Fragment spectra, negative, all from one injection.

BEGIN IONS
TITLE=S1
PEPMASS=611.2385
59.0137 9 C2H3O2-
71.0138 7 C3H3O2-
79.9573 68
80.9650 8 HO3S-
96.9600 54 HO4S-
101.0242 4 C4H5O3-
111.0089 6 C5H3O3-
238.9863 7 C6H7O8S-
241.0020 8 C6H9O8S-
256.9971 19 C6H9O9S-
413.2172 5 C25H33O3S-
463.2003 20 C21H35O9S-
531.2433 8
611.2382 100 C26H43O14S- (precursor)
END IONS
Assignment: Likely formula C26H44O14S ([M-H]-, ion C26H43O14S-). Collision energy 27.5.

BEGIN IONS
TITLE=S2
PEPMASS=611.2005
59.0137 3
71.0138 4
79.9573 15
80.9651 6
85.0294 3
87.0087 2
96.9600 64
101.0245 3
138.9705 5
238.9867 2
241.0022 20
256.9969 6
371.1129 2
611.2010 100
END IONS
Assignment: Small ions: 101.0245 C4H5O3-, 71.0138 C3H3O2-. Collision energy 27.5.

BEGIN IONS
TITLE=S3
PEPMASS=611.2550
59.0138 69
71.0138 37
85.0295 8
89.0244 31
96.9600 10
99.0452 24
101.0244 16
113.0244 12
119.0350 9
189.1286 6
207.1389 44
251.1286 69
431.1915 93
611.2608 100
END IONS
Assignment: Losses from the precursor: C6H12O6 to 431.1915. Small ions: 113.0244 C5H5O3-, 101.0244 C4H5O3-, 99.0452 C5H7O2-, 89.0244 C3H5O3-, 85.0295 C4H5O2-, 71.0138 C3H3O2-, 59.0138 C2H3O2-. Commonly read as 89.0244 (lactate), though other structures fit. Candidate ion formulas, none certain: C30H43O11S- (100% of fragment height); C31H39N4O7S- (100% of fragment height). Collision energy 27.5.

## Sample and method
Study organism: Bassia scoparia
Instrument: Q Exactive
Title: Reference metabolome of Bassia scoparia, several tissues, redundant spectra removed
